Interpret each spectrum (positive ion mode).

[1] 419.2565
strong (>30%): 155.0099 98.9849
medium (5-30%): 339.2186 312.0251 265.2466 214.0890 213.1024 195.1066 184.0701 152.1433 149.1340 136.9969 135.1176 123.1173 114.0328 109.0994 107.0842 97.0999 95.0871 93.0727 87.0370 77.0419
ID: Tentative composition C21H40O6P+. Estimated probability 0.61. It comes off at 268 s.
Chance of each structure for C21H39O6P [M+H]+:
- CPA(18:1(9Z)/0:0), CCCCCCCCC=CCCCCCCCC(=O)OCC1COP(=O)(O)O1 (34%)
- CPA(18:1(11Z)/0:0), CCCCCCC=CCCCCCCCCCC(=O)OCC1COP(=O)(O)O1 (6%)
- not listed (60%)

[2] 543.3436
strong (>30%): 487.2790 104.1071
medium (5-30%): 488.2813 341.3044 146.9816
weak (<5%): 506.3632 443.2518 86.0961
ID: Tentative composition C27H53NaO7P+. This ion alone may not settle the call. Estimated probability 0.52. It comes off at 260 s.

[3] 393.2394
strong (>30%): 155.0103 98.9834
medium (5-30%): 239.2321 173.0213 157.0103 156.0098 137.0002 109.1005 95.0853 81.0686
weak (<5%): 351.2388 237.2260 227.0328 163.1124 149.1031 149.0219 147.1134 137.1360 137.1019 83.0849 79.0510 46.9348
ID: Composition C19H38O6P+; not identified further. Estimated probability 0.93. It comes off at 243 s.

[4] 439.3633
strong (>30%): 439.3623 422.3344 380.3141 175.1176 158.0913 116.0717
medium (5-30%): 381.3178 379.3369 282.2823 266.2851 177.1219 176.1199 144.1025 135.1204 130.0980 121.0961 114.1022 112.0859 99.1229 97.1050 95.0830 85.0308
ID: A weak lead: FA 18:1 amide of arginine, C24H46N4O3, [M+H]+. It comes off at 236 s.

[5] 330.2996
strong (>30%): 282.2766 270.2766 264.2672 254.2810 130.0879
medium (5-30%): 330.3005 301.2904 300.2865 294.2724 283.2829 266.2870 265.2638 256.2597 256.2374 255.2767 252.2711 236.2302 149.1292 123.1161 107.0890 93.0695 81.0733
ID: Tentative composition C19H40NO3+. It comes off at 220 s.

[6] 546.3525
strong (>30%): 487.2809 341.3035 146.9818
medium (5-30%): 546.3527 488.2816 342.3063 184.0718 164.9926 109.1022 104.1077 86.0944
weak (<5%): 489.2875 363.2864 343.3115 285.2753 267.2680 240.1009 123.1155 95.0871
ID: Precursor loses C3H9N to 487.2809. Probably LPC 18:0, C26H54NO7P, as [M+Na]+. Estimated probability 0.74. It comes off at 250 s.

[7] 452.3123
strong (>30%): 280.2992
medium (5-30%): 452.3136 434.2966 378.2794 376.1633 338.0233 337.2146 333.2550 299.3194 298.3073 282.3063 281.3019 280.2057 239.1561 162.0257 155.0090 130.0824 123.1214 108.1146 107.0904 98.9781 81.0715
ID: Tentative composition C22H47NO6P+. Estimated probability 0.87. It comes off at 242 s.

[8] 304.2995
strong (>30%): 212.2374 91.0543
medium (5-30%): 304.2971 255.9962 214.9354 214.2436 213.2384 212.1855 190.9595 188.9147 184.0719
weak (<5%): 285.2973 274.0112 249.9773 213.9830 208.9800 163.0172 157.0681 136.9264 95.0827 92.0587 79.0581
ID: Composition C21H38N+; not identified further. Likely class: Benzene and substituted derivatives. A better scan would help confirm this. Estimated probability 0.98. It comes off at 238 s.

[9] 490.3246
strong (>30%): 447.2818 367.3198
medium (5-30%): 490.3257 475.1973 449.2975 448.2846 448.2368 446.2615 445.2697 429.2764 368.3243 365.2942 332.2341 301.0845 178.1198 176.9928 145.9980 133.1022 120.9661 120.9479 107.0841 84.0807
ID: Tentative composition C23H50NNaO6P+. It comes off at 267 s.

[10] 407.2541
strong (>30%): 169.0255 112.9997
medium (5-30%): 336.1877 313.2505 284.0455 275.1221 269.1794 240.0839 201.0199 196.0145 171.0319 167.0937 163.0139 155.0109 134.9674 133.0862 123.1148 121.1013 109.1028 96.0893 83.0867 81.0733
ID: C20H40O6P+; most likely C20H39O6P as [M+H]+. No structure assigned. A better scan would help confirm this. Estimated probability 0.75. It comes off at 239 s.
Chance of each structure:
- CCCCCCCCCCCCCCCC(=O)OCC1COP(=O)(OC)O1 as [M+H]+ (in silico) (11%)
- CCCCCCCCCCCCCCCC(=O)OCC(O)COP(=O)(O)OC as [M+H-H2O]+ (6%)
- not listed (83%)

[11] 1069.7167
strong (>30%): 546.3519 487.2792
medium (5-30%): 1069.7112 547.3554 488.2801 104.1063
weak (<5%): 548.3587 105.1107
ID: Composition C52H108N2NaO14P2+; not identified further. Much of the strong signal is not assigned to this ion. It comes off at 257 s.

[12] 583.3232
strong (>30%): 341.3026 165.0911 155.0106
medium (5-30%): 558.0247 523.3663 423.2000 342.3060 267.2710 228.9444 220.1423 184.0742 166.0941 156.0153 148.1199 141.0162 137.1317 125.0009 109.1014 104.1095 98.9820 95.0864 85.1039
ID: Tentative composition C32H48NaO8+. A better scan would help confirm this. It comes off at 228 s.

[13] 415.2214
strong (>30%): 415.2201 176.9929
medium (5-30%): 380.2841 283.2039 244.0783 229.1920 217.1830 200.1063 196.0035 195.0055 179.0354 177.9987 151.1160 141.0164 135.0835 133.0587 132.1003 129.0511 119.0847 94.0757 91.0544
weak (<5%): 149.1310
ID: C19H37NaO6P+; most likely C19H37O6P as [M+Na]+. No structure assigned. This ion alone may not settle the call. Estimated probability 0.79. It comes off at 245 s.

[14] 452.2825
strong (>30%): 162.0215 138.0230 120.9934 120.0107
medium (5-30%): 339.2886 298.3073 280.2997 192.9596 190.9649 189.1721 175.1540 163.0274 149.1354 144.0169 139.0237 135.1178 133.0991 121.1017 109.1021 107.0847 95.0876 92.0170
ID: Tentative composition C25H42NO4S+. A better scan would help confirm this. It comes off at 249 s.

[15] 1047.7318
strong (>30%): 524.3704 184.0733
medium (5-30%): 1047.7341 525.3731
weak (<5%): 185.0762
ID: Tentative composition C52H109N2O14P2+. Likely class: Glycerophospholipids. Estimated probability 0.80. It comes off at 250 s.

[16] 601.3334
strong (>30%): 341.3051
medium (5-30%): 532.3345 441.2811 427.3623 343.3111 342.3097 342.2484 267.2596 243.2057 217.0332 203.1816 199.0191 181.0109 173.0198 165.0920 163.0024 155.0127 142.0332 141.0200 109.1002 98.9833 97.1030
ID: Probably LPI 18:0, C27H53O12P, as [M+H]+. A better scan would help confirm this. Estimated probability 0.71. It comes off at 230 s.

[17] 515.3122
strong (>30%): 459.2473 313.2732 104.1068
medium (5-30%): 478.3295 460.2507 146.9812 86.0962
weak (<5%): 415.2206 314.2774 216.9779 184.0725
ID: Low-mass fragments fit 104.1068 C5H14NO+, 86.0962 C5H12N+. Possible markers: 104.1068 (choline). It comes off at 217 s.

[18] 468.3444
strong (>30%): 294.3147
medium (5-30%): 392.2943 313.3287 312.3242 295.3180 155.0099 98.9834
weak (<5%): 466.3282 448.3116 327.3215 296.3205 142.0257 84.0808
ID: Probably LPE O-18:0, C23H50NO6P, as [M+H]+. Estimated probability 0.88. It comes off at 267 s.

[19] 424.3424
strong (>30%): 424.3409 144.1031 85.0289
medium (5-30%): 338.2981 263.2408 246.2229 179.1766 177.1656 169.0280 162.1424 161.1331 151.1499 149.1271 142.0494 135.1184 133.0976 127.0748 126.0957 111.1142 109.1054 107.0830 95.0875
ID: Composition C25H46NO4+; not identified further. It comes off at 252 s.

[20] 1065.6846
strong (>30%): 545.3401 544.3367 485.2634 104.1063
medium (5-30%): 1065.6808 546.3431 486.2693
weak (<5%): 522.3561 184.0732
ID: Composition C52H104N2NaO14P2+; not identified further. Much of the strong signal is not assigned to this ion. It comes off at 233 s.

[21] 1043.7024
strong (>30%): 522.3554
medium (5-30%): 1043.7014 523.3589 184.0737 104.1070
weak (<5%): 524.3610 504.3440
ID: Composition C52H105N2O14P2+; not identified further. Much of the strong signal is not assigned to this ion. It comes off at 228 s.

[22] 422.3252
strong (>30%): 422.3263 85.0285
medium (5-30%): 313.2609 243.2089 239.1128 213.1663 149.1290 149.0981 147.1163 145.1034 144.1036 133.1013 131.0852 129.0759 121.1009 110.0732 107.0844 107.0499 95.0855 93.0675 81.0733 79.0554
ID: Composition C25H44NO4+; not identified further. It comes off at 231 s.

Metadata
Source: Mus musculus
Acquired on: impact
Sample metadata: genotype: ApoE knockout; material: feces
Title: ApoE-Knockout Mice Hypoxia Antibiotics
Keywords: Fecal, Mouse, Hypoxia
